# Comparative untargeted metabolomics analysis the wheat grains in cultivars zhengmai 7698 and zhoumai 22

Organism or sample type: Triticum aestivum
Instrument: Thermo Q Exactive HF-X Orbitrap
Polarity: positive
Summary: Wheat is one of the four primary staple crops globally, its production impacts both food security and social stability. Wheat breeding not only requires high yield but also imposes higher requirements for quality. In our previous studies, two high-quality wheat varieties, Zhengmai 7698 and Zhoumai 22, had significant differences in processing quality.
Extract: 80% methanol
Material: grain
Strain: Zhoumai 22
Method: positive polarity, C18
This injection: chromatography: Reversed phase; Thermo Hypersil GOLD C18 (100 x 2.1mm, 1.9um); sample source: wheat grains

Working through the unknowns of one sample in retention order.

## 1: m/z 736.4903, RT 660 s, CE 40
736.495:17[C41H71NO8P+ (precursor)] 711.803:5 595.466:5 474.381:7 457.231:7 456.367:5 434.235:5 433.233:100 313.274:18[C19H37O3+] 300.954:14 236.150:44[C10H22NO5+] 195.004:8 120.966:9 95.086:5[C7H11+] 74.097:46[C4H12N+] 71.086:6[C5H11+] 58.066:11[C3H8N+] 57.071:8[C4H9+]
What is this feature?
Best ion formula, uncertain: C41H71NO8P+. This spectrum alone may not be enough to confirm it. The spectrum may be mixed.

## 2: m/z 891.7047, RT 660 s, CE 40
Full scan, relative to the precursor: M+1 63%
891.705:100[C55H96NaO7+ (precursor)] 619.471:3[C39H64NaO4+] 613.484:3 611.461:2 300.948:3 121.102:2[C9H13+] 109.102:2[C8H13+] 107.086:3[C8H11+] 99.082:2[C6H11O+] 99.073:3 95.086:6[C7H11+] 93.070:5[C7H9+] 91.055:3[C7H7+] 83.086:2[C6H11+] 81.071:7[C6H9+] 79.055:4[C6H7+] 69.070:3[C5H9+] 67.055:7[C5H7+]
Annotation?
Ion C55H96NaO7+, likely [M+Na]+ of C55H96O7; structure open. Class: Glycerolipids.

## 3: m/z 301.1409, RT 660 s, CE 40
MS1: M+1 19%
301.141:100[C16H22NaO4+ (precursor)] 284.992:1 245.078:1 189.016:1[C8H6NaO4+] 186.912:1 139.951:1 121.102:1[C9H13+] 109.101:1[C8H13+] 105.071:1[C8H9+] 95.085:1[C7H11+] 93.070:1[C7H9+] 81.070:1[C6H9+] 67.055:1[C5H7+]
Annotation?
The ion is C16H22NaO4+. Class: Benzene and substituted derivatives.

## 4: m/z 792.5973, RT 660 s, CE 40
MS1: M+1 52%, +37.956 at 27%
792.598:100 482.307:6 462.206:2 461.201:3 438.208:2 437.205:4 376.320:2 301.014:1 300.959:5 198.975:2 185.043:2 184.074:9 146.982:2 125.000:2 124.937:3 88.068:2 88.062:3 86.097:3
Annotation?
By mass alone: 86.097 C5H12N+.

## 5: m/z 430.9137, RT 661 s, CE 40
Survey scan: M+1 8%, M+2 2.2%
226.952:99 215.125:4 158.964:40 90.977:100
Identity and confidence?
Reads as inorganic or metal-containing ion.

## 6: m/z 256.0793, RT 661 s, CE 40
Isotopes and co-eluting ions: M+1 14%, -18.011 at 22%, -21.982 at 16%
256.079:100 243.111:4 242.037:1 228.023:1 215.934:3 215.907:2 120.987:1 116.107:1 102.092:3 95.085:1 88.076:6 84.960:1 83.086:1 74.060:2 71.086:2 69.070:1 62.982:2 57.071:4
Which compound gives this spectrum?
By mass alone: 116.107 C6H14NO+, 102.092 C5H12NO+, 88.076 C4H10NO+, 74.060 C3H8NO+, 71.086 C5H11+, 69.070 C5H9+, 57.071 C4H9+.

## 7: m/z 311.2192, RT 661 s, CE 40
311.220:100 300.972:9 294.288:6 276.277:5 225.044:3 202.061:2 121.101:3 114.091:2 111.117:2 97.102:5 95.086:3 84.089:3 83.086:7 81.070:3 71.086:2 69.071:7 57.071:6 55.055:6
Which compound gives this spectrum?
Best ion formula, uncertain: C16H32NaO4+. The spectrum may be mixed.

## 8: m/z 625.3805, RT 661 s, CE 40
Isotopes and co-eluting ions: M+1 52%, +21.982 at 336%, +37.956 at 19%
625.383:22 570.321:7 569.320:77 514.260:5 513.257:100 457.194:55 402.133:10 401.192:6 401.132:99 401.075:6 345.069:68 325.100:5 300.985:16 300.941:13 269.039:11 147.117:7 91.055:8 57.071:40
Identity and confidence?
Neutral losses: C4H8 to 569.320. By mass alone: 147.117 C11H15+, 91.055 C7H7+.
